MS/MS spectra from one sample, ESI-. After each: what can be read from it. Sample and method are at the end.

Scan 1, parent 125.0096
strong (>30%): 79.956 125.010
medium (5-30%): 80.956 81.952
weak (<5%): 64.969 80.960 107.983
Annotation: Reads as inorganic or metal-containing ion. (p = 0.80). Eluted at 10.2 min. Collision energy 30.

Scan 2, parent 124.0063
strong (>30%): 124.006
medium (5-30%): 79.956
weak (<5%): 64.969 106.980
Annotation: Reads as inorganic or metal-containing ion. (p = 0.80). Eluted at 10.2 min. Collision energy 30.

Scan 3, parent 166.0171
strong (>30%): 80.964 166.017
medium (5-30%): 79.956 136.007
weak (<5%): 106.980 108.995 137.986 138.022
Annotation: Tentatively 2-(2-oxoethylamino)ethanesulfonic acid, O=CCNCCS(=O)(=O)O (C4H9NO4S, [M-H]-). Likely class: Organic sulfonic acids and derivatives. (p = 0.61). Eluted at 10.2 min. Collision energy 30.
Peaks:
  80.964 = HO3S- (loss of C4H7NO)
  108.995 = C2H5O3S- (loss of C2H3NO)
  136.007 = C3H6NO3S- (loss of CH2O)
  137.986 = C2H4NO4S- (loss of C2H4)
  138.022 = C3H8NO3S- (loss of CO)
  166.017 = precursor
Chance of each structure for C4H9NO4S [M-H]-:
  2-(2-oxoethylamino)ethanesulfonic acid, O=CCNCCS(=O)(=O)O 0.61
  3-amino-4-oxobutane-1-sulfonic acid, NC(C=O)CCS(=O)(=O)O 0.12
  other 0.27

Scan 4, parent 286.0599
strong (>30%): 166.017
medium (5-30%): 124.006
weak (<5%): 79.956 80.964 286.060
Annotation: C8H16NO8S-; most likely C8H17NO8S as [M-H]-. No structure assigned. (p = 0.75). Eluted at 10.1 min. Collision energy 30.
Peaks:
  124.006 = C2H6NO3S-
  166.017 = C4H8NO4S-
  286.060 = precursor
Chance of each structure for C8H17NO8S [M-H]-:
  O=S(=O)(O)CCNC1OC(CO)C(O)C(O)C1O 0.11
  O=CC(NCCS(=O)(=O)O)C(O)C(O)C(O)CO (in silico) 0.06
  O=C(CNCCS(=O)(=O)O)C(O)C(O)C(O)CO 0.04
  other 0.79

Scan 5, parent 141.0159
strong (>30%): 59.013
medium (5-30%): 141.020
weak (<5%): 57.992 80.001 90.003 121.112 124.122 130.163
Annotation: Composition CH5N2O6-; not identified further. Possibly formed in the source. Some main peaks are unassigned, so the spectrum may be mixed. Eluted at 10.1 min. Collision energy 30.

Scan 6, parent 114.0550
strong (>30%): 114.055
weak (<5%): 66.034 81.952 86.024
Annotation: C5H8NO2-; most likely C5H9NO2 as [M-H]-. No structure assigned. (p = 0.77). Eluted at 10.1 min. Collision energy 30.
Peaks:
  66.034 = C4H4N- (loss of CH4O2)
  86.024 = C3H4NO2- (loss of C2H4)
  114.055 = precursor

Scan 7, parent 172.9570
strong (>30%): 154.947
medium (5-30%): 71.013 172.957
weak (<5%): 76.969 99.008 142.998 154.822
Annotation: Reads as inorganic or metal-containing ion. (p = 0.80). Eluted at 10.2 min. Collision energy 30.

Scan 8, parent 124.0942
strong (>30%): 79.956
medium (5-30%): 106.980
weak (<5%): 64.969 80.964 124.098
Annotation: Reads as inorganic or metal-containing ion. (p = 0.80) The spectrum may be mixed. Eluted at 10.2 min. Collision energy 30.

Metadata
Organism: Mus musculus
Acquired on: Thermo Q Exactive HF-X Orbitrap
Method: HILIC negative mode
Genotype: hepatic Pptc7 knockout
Material: Liver
Treatment: fasting 18 h
Extract: acetonitrile/methanol/water 4/4/2
Run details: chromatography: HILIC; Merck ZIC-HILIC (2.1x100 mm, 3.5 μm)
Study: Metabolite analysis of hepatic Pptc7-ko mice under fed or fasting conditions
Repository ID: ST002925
